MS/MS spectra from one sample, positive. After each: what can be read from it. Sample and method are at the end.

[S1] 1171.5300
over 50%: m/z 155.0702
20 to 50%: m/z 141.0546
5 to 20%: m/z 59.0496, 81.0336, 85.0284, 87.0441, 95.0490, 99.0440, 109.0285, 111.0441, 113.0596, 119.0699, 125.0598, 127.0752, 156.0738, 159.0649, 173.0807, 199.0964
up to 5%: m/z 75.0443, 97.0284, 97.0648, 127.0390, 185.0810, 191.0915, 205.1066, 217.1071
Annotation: Low-mass fragments fit 155.0702 C8H11O3+, 141.0546 C7H9O3+, 127.0752 C7H11O2+, 125.0598 C7H9O2+, 119.0699 C5H11O3+, 113.0596 C6H9O2+, 111.0441 C6H7O2+, 109.0285 C6H5O2+, 99.0440 C5H7O2+, 95.0490 C6H7O+, 87.0441 C4H7O2+, 85.0284 C4H5O2+, 81.0336 C5H5O+, 59.0496 C3H7O+. Formula: undetermined. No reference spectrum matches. Eluted at 317 s.

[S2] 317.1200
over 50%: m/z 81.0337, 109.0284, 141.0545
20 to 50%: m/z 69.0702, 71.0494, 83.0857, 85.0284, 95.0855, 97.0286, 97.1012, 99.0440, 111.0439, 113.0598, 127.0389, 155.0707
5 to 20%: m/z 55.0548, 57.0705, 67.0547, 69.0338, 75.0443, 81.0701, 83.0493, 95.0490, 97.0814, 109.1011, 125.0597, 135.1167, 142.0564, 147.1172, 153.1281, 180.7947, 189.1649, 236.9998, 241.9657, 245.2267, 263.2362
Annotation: Ion formula probably C14H21O8+. Confidence 0.72. Eluted at 317 s.
Peaks:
55.0548 C4H7+
57.0705 C4H9+
67.0547 C5H7+
69.0338 C4H5O+
69.0702 C5H9+
71.0494 C4H7O+
75.0443 C3H7O2+
81.0337 C5H5O+
81.0701 C6H9+
83.0493 C5H7O+
83.0857 C6H11+
85.0284 C4H5O2+
95.0490 C6H7O+
95.0855 C7H11+
97.0286 C5H5O2+
97.1012 C7H13+
99.0440 C5H7O2+
109.0284 C6H5O2+
109.1011 C8H13+
111.0439 C6H7O2+
113.0598 C6H9O2+
125.0597 C7H9O2+
127.0389 C6H7O3+
135.1167 C10H15+
141.0545 C7H9O3+
147.1172 C11H15+
153.1281 C10H17O+
155.0707 C8H11O3+

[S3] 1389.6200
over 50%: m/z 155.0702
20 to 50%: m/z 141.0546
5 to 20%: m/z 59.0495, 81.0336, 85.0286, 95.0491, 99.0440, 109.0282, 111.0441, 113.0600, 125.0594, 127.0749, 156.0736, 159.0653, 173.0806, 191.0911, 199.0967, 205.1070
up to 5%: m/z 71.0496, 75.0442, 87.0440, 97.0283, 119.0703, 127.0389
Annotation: Low-mass fragments fit 159.0653 C7H11O4+, 155.0702 C8H11O3+, 141.0546 C7H9O3+, 113.0600 C6H9O2+, 111.0441 C6H7O2+, 109.0282 C6H5O2+, 99.0440 C5H7O2+, 95.0491 C6H7O+, 85.0286 C4H5O2+, 81.0336 C5H5O+, 59.0495 C3H7O+. Formula: undetermined. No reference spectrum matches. Eluted at 318 s.

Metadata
Species: Homo sapiens
Instrument: Q Exactive
Preparation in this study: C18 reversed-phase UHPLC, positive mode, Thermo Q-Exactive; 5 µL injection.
Time: 19:00
Method: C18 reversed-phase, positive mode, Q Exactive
Title: SEED - - part 1 Jan 2018
Accession: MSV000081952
